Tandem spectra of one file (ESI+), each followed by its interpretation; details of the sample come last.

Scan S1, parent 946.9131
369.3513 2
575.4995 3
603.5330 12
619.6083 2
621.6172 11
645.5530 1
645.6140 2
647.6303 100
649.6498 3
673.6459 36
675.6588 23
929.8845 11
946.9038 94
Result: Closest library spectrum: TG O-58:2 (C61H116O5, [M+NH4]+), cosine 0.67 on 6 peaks; too weak to name it. Retention time: 712 s.

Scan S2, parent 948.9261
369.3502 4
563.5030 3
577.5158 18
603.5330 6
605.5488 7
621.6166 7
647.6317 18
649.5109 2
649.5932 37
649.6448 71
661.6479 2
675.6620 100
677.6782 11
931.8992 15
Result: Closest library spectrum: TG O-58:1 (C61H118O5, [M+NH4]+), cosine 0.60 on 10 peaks; too weak to name it. Mass differences fit NH3 to 931.8992. Retention time: 733 s.

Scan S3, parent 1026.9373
601.5157 3
615.5326 8 C40H71O4+
617.5491 2 C40H73O4+
629.5475 7 C41H73O4+
643.5652 3 C42H75O4+
675.6249 3
689.6390 2
701.6412 10 C46H85O4+
713.6413 2 C47H85O4+
715.6564 6 C47H87O4+
727.6559 17
729.6669 6 C47H87NO4+•
1009.9117 8 C66H121O6+ (loss of NH3)
1026.9366 100 C66H124NO6+ (precursor)
Result: Composition C66H124NO6+; not identified further. Retention time: 692 s.

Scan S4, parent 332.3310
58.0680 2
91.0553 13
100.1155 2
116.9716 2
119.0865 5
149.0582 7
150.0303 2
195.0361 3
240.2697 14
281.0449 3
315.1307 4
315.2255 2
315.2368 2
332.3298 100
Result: Likely Benzyl-dimethyl-tetradecylammonium, CCCCCCCCCCCCCC[N+](C)(C)Cc1ccccc1 or a close isomer (C23H42N, [M]+). Retention time: 729 s.

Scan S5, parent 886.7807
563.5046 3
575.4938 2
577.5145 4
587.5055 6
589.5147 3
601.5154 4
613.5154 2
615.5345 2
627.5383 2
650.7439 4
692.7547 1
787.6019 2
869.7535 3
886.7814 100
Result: Composition C56H104NO6+; not identified further. Retention time: 741 s.

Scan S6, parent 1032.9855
591.5321 4 C38H71O4+
605.5469 6
619.5637 12 C40H75O4+
633.5789 6 C41H77O4+
647.5930 3
703.6546 6
705.6716 4
717.6727 7 C47H89O4+
719.6878 3 C47H91O4+
731.6884 9 C48H91O4+
733.7023 18
745.7037 5 C49H93O4+
759.7179 4
1032.9834 100 C66H130NO6+ (precursor)
Result: Tentative composition C66H130NO6+. Retention time: 746 s.

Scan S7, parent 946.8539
365.3191 1
367.3338 2
369.3505 4 C27H45+
620.7013 2
621.5565 7
623.5726 23
647.5734 65 C45H75O2+
649.5869 28
659.6030 1
673.5900 11 C47H77O2+
675.6066 6 C47H79O2+
701.6254 2
929.8430 3
946.8566 100 C63H112NO4+ (precursor)
Result: Tentative composition C63H112NO4+. Retention time: 699 s.
Possible structures for C63H108O4 [M+NH4]+ (probability): CCCCCC=CCC=CCCCCCCCC(=O)OC(CC=CCCCCCCCC(=O)OC1CCC2(C)C(=CCC3C2CCC2(C)C(C(C)CCCC(C)C)CCC32)C1)CCCCCC (in silico): 15%; other: 85%

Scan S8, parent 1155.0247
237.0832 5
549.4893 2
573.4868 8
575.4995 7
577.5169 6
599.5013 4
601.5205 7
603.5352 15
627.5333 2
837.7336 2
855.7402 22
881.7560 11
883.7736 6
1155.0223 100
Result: Composition C73H136NO8+; not identified further. Retention time: 677 s.

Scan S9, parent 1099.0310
659.5947 1 C43H79O4+
685.6116 3 C45H81O4+
687.6246 15
689.6428 4 C45H85O4+
713.6437 4 C47H85O4+
715.6581 13 C47H87O4+
717.6764 3 C47H89O4+
743.6892 1 C49H91O4+
771.7202 1 C51H95O4+
799.7501 15 C53H99O4+
827.7814 2 C55H103O4+
1082.0020 3
1095.4976 1
1099.0311 100 C71H136NO6+ (precursor)
Result: Composition C71H136NO6+; not identified further. Likely class: Glycerolipids. Retention time: 758 s.

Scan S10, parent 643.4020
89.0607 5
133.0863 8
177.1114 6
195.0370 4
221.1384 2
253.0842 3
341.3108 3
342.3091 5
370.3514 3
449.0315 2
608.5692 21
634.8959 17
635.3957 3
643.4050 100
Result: Low-mass fragments fit 133.0863 C6H13O3+, 89.0607 C4H9O2+. Possible markers: 133.0863 (polyethylene glycol unit), 89.0607 (polyethylene glycol unit). Retention time: 750 s.

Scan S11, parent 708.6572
135.1176 1
147.1158 2
149.1337 1
161.1319 2
175.1472 1
203.1792 1
233.2262 2
243.2099 1
287.2772 1
301.2902 2
369.3517 100 C27H45+
383.3676 13 C28H47+
691.6376 1
708.6650 26 C48H86NO2+ (precursor)
Result: Likely SE 28:1/20:2, CCCCCC=CCC=CCCCCCCCCCC(=O)OC1CCC2(C)C(=CCC3C2CCC2(C)C(C(C)CCC(C)C(C)C)CCC32)C1 or a close isomer (C48H82O2, [M+NH4]+). Retention time: 672 s.

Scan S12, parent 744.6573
147.1162 2
161.1317 2
175.1472 2
233.2239 1
243.2111 2
247.2471 1
257.2258 2
259.2458 2
368.1877 1
369.3517 100 C27H45+
603.5345 11 C42H69NO+•
629.5510 2
727.5455 1
744.6640 36 C51H86NO2+ (precursor)
Result: Likely the lipid CE 24:5 (C51H82O2, [M+NH4]+). Retention time: 658 s.

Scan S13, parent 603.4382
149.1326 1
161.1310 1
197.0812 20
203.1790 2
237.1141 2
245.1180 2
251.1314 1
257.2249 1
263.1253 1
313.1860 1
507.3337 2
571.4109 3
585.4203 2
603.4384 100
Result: Low-mass fragments fit 149.1326 C11H17+. Retention time: 601 s.

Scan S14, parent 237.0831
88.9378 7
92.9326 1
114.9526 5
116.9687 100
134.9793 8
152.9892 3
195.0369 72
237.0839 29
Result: Reads as calcium adduct ion (CaC8H21O3S+). Retention time: 670 s.

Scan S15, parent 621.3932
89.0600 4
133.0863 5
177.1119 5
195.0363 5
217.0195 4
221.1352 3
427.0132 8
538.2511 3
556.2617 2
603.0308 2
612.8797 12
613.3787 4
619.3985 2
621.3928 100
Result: Low-mass fragments fit 133.0863 C6H13O3+, 89.0600 C4H9O2+. Possible markers: 133.0863 (polyethylene glycol unit), 89.0600 (polyethylene glycol unit). Retention time: 776 s.

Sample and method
Species: Homo sapiens
Strain: HepG2
Material: cultured liver cells
Method: positive mode QTOF
Data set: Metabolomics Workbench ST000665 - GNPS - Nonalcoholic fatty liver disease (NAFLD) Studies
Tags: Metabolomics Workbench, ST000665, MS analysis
